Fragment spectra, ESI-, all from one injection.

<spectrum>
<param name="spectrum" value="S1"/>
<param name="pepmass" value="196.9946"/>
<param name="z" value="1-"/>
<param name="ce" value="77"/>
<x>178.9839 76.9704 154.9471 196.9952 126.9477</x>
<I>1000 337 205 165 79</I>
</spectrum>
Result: Reads as inorganic or metal-containing ion. This scan alone may not settle the call. Retention time: 567 s.

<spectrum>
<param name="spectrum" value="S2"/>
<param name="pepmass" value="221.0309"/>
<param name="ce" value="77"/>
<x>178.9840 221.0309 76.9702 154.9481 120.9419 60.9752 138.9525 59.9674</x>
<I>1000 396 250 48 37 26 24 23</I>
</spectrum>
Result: Reads as inorganic or metal-containing ion. Retention time: 567 s.

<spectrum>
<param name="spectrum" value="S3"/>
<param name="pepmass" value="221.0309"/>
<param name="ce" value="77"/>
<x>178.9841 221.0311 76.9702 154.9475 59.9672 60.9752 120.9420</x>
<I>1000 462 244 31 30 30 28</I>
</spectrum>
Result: Reads as inorganic or metal-containing ion. Retention time: 563 s.

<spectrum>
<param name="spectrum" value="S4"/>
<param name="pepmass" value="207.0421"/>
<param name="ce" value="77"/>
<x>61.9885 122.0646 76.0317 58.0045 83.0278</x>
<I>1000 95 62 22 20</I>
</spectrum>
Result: Candidate ion formulas, none certain: C9H7N2O4- (63% of fragment height). Retention time: 561 s.

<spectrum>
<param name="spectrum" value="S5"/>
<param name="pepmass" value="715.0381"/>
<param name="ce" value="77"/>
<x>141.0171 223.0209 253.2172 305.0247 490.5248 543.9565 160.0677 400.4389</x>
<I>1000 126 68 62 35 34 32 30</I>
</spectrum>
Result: Likely salt cluster ion: C18H27O18Na8-. Retention time: 561 s.

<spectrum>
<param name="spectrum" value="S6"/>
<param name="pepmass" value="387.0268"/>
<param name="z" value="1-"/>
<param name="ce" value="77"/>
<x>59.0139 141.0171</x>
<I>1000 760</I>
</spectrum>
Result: Likely salt cluster ion: C10H15O10Na4-. Retention time: 561 s.

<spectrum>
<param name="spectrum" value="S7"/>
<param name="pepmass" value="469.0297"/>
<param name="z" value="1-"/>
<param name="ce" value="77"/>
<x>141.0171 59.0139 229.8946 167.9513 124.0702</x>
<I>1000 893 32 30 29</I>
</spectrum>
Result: Likely salt cluster ion: C12H18O12Na5-. This scan alone may not settle the call. Retention time: 565 s.

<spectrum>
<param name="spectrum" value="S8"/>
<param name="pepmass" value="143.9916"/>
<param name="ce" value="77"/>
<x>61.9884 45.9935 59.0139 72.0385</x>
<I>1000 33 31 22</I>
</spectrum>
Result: Likely salt cluster ion: C2H3NO5Na-. Retention time: 567 s.

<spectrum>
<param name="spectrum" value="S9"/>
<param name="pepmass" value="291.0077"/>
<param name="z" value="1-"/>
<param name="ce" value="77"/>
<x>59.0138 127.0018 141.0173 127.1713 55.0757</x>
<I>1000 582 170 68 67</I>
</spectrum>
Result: Ion formula C7H14Cl2N2O4P-; adduct and structure open. This scan alone may not settle the call. Retention time: 561 s.

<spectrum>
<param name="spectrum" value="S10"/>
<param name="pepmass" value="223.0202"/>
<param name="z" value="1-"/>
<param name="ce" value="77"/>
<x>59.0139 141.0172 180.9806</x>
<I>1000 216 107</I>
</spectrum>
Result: Likely salt cluster ion: C6H9O6Na2-. Retention time: 565 s.

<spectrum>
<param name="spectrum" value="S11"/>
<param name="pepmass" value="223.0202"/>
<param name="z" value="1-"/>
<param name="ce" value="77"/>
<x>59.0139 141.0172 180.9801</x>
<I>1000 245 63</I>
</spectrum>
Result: Likely salt cluster ion: C6H9O6Na2-. Retention time: 562 s.

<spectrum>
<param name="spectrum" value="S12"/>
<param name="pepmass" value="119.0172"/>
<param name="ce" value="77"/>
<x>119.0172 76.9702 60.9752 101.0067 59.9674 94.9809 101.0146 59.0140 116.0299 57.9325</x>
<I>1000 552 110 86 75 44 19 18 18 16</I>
<ion>"precursor" "CHO2S- (C3H6 lost)" "CHOS- (C3H6O lost)" "C4H5OS- (H2O lost)" "" "" "" "" "" ""</ion>
</spectrum>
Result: Best ion formula, uncertain: C4H7O2S-. Likely class: Sulfonyls. Retention time: 566 s.

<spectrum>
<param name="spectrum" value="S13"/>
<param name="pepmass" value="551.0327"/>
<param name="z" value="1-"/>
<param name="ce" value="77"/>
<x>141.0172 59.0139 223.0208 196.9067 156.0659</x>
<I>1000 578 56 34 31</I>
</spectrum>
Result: Likely salt cluster ion: C14H21O14Na6-. Retention time: 564 s.

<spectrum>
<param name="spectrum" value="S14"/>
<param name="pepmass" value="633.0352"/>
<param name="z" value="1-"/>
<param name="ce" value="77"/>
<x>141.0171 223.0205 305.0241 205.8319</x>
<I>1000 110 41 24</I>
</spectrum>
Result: Likely salt cluster ion: C16H24O16Na7-. Retention time: 561 s.

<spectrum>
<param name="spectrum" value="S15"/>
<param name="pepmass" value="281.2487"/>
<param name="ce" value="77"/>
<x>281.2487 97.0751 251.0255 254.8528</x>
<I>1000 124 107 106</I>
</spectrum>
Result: Ion formula C18H33O2-; adduct and structure open. Retention time: 568 s.

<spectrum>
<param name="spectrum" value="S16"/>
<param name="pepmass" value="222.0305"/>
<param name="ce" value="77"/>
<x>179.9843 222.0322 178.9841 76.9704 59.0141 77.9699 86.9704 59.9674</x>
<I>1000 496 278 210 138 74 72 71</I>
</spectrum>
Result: Reads as inorganic or metal-containing ion. Retention time: 563 s.

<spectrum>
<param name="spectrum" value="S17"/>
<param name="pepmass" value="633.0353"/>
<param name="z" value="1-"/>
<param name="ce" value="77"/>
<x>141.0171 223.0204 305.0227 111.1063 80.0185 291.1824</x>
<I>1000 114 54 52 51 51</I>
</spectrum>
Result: Likely salt cluster ion: C16H24O16Na7-. Retention time: 564 s.

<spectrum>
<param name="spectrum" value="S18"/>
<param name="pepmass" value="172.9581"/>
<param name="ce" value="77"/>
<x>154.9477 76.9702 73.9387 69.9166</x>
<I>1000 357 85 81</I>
<ion>"C2H3O4S2- (H2O lost)" "CHO2S- (CH4O3S lost)" "" ""</ion>
</spectrum>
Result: Best ion formula, uncertain: C2H5O5S2-. This scan alone may not settle the call. Retention time: 566 s.

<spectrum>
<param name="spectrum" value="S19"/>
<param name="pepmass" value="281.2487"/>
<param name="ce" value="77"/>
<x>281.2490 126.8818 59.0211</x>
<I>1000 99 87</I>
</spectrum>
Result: Ion formula C18H33O2-; adduct and structure open. This scan alone may not settle the call. Retention time: 564 s.

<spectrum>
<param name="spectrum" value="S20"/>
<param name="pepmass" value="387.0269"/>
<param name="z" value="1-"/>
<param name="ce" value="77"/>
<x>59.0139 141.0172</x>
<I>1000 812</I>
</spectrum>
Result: Likely salt cluster ion: C10H15O10Na4-. This scan alone may not settle the call. Retention time: 564 s.

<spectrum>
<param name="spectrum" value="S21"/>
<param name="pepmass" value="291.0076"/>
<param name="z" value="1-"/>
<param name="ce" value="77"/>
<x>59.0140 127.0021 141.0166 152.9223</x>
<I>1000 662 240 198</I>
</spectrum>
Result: Ion formula C7H14Cl2N2O4P-; adduct and structure open. This scan alone may not settle the call. Some main peaks are unassigned, so the spectrum may be mixed. Retention time: 568 s.

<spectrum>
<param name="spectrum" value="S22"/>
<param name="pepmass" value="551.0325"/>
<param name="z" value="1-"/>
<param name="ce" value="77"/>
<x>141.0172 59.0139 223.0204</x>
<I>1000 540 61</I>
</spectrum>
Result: Likely salt cluster ion: C14H21O14Na6-. Retention time: 560 s.

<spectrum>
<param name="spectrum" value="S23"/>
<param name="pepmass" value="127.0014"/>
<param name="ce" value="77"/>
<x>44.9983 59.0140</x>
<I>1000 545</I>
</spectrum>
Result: Likely salt cluster ion: C3H4O4Na-. Retention time: 563 s.

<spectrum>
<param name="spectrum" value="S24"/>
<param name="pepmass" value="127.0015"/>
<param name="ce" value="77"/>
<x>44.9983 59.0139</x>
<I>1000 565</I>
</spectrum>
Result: Likely salt cluster ion: C3H4O4Na-. Retention time: 566 s.

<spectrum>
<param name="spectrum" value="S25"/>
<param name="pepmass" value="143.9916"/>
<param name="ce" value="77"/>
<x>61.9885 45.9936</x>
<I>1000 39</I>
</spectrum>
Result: Likely salt cluster ion: C2H3NO5Na-. This scan alone may not settle the call. Retention time: 564 s.

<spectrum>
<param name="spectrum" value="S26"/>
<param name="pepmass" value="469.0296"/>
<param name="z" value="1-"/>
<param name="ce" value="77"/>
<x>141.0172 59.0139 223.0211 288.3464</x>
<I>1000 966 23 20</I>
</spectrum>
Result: Likely salt cluster ion: C12H18O12Na5-. Retention time: 562 s.

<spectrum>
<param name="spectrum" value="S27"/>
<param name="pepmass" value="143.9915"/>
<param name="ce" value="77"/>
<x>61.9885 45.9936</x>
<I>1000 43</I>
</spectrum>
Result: Likely salt cluster ion: C2H3NO5Na-. This scan alone may not settle the call. Retention time: 560 s.

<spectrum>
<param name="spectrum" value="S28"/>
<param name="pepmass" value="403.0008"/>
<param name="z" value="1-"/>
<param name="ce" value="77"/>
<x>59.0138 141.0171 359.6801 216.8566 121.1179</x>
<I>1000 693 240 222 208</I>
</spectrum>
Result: Likely salt cluster ion: C10H15O10Na3K-. This scan alone may not settle the call. Retention time: 561 s.

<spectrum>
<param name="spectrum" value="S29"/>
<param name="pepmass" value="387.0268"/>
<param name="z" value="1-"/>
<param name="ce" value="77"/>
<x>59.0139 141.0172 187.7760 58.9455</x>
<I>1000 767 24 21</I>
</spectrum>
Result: Likely salt cluster ion: C10H15O10Na4-. This scan alone may not settle the call. Retention time: 568 s.

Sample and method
Organism: Escherichia coli
Instrument: Thermo Orbitrap Exploris 240
Material: bacterial cell pellet
Dose: 4x MIC
Strain: clinical isolate
Time: 4 h
Study: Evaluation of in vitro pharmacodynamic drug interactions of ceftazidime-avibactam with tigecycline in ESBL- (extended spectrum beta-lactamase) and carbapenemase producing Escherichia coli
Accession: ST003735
